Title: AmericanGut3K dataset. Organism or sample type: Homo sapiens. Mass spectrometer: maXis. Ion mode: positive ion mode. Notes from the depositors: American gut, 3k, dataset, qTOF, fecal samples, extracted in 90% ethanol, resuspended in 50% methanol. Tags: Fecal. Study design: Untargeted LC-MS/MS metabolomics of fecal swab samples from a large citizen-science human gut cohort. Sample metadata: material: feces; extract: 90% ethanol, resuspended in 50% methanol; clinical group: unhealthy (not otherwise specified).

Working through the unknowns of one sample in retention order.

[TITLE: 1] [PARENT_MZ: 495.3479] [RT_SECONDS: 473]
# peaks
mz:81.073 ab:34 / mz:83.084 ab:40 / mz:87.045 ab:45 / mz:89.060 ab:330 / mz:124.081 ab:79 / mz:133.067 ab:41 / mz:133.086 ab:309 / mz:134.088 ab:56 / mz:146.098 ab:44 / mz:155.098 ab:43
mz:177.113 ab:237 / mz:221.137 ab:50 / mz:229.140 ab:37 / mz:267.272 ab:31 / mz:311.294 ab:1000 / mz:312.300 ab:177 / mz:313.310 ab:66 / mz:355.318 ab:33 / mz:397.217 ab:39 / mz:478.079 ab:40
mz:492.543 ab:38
Best ion formula, uncertain: C32H47O4+. This scan alone may not settle the call.
Fragment ions: 313.310: C20H41O2+; 311.294: C20H39O2+; 87.045: C4H7O2+

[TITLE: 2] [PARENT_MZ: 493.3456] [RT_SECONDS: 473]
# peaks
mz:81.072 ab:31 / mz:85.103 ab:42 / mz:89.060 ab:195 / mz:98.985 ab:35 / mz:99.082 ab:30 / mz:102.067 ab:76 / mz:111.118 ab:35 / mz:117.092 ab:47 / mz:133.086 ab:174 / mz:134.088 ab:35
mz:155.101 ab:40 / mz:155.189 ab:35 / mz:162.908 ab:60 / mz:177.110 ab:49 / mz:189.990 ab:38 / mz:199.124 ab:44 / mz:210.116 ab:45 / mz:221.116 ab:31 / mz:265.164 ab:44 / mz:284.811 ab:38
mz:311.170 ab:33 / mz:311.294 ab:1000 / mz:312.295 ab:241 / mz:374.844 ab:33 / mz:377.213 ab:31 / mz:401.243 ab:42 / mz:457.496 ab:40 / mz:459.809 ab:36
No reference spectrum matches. Formula: undetermined. Fragments with one fitting formula: 133.086 C6H13O3+, 89.060 C4H9O2+. Often a marker: 133.086 (polyethylene glycol unit), 89.060 (polyethylene glycol unit); isomers are possible.

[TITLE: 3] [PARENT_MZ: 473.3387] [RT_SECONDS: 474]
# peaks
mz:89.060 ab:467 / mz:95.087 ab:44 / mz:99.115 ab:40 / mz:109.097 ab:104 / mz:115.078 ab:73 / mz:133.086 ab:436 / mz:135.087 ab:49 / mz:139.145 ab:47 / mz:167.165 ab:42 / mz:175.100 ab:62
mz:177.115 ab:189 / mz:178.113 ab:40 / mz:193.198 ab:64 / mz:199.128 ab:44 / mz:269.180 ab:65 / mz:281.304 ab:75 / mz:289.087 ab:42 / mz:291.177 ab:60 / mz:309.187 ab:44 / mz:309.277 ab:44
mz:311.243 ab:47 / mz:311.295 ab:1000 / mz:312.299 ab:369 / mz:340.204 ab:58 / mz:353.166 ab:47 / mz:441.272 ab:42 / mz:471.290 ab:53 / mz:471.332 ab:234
Best ion formula, uncertain: C28H45N2O4+. This scan alone may not settle the call.
Fragment ions: 311.295: C20H39O2+; 309.277: C20H37O2+

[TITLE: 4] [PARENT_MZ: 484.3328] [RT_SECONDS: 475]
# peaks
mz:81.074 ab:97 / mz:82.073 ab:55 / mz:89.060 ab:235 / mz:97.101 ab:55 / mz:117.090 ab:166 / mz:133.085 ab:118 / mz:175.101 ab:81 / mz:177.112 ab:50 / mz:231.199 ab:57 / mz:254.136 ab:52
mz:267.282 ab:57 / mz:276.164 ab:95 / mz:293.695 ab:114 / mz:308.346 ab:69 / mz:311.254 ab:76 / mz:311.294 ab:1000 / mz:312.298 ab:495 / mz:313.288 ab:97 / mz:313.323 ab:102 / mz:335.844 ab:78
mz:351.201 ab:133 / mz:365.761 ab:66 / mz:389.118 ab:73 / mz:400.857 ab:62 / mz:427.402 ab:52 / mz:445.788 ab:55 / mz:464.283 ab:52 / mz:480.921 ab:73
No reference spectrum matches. Formula: undetermined. Fragments with one fitting formula: 97.101 C7H13+, 89.060 C4H9O2+. Often a marker: 89.060 (polyethylene glycol unit); isomers are possible.

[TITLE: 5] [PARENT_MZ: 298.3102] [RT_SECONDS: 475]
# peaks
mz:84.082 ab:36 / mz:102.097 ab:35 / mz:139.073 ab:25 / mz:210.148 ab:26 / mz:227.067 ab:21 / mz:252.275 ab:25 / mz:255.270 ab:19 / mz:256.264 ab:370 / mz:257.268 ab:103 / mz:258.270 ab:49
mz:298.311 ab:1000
Ion C19H40NO+, likely [M+H]+ of C19H39NO; structure open. Likely class: Fatty Acyls. This scan alone may not settle the call.
Possible structures for C19H39NO [M+H]+ (probability): Hexadecanoic acid propylamide, CCCCCCCCCCCCCCCC(=O)NCCC, p=0.10; other, p=0.90
Fragment ions: 298.311: C19H40NO+ (precursor); 256.264: C16H34NO+ loss of C3H6

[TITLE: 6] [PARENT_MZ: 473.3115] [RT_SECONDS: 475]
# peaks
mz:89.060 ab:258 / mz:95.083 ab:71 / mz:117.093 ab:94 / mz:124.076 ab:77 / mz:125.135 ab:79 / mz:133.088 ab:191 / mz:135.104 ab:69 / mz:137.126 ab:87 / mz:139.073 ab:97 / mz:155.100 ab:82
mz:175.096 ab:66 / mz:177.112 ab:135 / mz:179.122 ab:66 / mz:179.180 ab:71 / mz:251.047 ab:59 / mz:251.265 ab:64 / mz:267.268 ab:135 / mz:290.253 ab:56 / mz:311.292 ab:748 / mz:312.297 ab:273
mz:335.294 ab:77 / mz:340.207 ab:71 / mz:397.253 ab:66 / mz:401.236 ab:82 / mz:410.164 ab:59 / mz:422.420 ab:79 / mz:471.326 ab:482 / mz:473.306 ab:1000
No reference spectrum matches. Formula: undetermined. Fragments with one fitting formula: 124.076 C7H10NO+, 89.060 C4H9O2+. Often a marker: 89.060 (polyethylene glycol unit); isomers are possible.

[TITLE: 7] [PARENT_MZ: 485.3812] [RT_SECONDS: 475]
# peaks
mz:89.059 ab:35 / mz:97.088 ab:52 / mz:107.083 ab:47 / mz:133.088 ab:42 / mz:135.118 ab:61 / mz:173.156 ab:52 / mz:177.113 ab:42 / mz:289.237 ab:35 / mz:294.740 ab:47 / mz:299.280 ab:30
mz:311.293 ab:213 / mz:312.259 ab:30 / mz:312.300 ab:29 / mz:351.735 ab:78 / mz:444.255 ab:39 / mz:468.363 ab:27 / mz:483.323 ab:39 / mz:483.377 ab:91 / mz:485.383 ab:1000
Best ion formula, uncertain: C28H53O6+. This scan alone may not settle the call.

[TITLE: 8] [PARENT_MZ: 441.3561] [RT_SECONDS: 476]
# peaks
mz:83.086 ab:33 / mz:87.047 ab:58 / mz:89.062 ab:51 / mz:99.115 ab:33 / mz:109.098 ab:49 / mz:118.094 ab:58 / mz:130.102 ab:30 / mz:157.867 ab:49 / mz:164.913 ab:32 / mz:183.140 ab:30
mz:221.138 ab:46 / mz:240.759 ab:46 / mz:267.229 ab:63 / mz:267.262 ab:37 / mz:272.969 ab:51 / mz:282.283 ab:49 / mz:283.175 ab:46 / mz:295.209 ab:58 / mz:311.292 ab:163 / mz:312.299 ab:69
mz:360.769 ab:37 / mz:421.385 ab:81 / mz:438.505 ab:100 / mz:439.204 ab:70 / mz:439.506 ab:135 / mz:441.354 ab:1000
Best ion formula, uncertain: C26H49O5+. This scan alone may not settle the call.

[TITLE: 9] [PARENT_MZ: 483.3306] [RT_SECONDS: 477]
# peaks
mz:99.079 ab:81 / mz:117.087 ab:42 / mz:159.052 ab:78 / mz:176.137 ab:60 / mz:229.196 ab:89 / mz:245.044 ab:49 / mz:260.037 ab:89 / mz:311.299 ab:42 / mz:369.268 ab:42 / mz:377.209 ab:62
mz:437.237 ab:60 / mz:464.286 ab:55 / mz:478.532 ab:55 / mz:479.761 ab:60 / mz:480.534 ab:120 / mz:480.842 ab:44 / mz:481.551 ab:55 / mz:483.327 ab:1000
Best ion formula, uncertain: C25H48NaO7+. This ion alone may not settle the call.

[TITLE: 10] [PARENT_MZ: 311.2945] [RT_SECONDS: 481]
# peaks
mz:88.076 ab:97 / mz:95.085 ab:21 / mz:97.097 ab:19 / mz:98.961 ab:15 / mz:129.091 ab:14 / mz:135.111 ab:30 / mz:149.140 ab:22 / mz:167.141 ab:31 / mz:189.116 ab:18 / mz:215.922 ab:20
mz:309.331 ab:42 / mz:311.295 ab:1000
Ion C20H39O2+, likely [M+H]+ of C20H38O2; structure open.

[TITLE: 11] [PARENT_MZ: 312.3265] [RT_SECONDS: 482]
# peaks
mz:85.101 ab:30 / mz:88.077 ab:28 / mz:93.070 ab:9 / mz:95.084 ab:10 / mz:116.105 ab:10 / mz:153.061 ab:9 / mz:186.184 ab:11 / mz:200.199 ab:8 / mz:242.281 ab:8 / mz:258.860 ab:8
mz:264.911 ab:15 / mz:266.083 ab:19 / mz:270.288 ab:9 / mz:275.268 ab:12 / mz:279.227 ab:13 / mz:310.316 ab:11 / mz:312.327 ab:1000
Ion C20H42NO+, likely [M+H]+ of C20H41NO; structure open.

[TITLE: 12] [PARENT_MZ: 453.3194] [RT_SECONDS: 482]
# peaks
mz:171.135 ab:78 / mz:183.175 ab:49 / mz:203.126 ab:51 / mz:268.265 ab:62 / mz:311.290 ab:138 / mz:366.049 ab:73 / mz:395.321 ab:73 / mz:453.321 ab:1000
Best ion formula, uncertain: C26H45O6+. This scan alone may not settle the call.

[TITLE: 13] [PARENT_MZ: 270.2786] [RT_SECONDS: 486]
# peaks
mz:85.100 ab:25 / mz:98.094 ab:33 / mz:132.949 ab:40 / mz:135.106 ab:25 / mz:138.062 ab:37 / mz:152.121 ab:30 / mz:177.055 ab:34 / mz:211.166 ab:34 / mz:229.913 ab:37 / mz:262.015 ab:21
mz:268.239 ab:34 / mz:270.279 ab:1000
Best ion formula, uncertain: C17H36NO+.

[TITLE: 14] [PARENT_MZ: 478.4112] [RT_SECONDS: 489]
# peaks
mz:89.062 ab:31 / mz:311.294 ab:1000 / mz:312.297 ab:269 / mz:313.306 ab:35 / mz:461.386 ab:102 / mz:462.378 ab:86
Ion formula C26H56NO6+; adduct and structure open. Some main peaks are unassigned, so the spectrum may be mixed.

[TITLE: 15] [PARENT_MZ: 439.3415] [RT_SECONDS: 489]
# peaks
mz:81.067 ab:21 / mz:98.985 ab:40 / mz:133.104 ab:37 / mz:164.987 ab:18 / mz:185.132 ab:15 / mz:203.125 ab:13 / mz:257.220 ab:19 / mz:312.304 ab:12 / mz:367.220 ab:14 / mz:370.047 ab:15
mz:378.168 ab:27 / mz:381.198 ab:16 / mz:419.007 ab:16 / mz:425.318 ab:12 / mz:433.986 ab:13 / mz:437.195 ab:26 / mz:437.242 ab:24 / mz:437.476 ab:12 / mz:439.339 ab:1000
Best ion formula, uncertain: C24H48NaO5+. This ion alone may not settle the call.

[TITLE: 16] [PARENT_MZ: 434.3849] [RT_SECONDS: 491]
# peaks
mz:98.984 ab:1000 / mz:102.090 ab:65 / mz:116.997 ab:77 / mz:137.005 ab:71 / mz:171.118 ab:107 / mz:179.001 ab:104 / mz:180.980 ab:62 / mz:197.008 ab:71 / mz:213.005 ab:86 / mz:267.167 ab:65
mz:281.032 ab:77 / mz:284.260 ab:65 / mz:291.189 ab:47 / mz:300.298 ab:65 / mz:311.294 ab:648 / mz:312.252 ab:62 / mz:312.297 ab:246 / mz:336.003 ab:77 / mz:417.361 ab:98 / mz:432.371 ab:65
Ion C24H52NO5+, likely [M+NH4]+ of C24H48O5; structure open. Some main peaks are unassigned, so the spectrum may be mixed.

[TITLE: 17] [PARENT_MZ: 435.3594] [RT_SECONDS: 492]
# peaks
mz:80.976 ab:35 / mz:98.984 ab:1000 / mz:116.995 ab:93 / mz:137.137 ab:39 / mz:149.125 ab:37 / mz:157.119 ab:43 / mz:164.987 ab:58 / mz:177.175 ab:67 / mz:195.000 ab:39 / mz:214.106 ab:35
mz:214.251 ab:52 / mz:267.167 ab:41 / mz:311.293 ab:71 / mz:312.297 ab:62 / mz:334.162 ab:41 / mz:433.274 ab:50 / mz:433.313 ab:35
[M+H]+ of C24H51O4P; a weak lead is Tris(2-ethylhexyl)phosphate, CCCCC(CC)COP(=O)(OCC(CC)CCCC)OCC(CC)CCCC or something close to it. This scan alone may not settle the call.
Possible structures for C24H51O4P [M+H]+ (probability): Tris(2-ethylhexyl)phosphate, CCCCC(CC)COP(=O)(OCC(CC)CCCC)OCC(CC)CCCC, p=0.35; other, p=0.65
Fragment ions: 98.984: H4O4P+

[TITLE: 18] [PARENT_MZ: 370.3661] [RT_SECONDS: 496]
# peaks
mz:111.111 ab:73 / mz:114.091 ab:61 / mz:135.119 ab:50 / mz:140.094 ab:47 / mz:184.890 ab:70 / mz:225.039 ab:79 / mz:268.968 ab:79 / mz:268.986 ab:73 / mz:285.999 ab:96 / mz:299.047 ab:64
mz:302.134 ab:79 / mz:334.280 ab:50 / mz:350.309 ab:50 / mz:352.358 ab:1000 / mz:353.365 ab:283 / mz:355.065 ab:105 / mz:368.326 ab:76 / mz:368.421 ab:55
Best ion formula, uncertain: C23H48NO2+. This scan alone may not settle the call.
Fragment ions: 352.358: C23H46NO+ loss of H2O; 114.091: C6H12NO+

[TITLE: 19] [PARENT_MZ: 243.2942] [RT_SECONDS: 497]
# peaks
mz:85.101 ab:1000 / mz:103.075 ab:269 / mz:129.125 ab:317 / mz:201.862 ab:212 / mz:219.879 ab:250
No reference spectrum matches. Formula: undetermined.
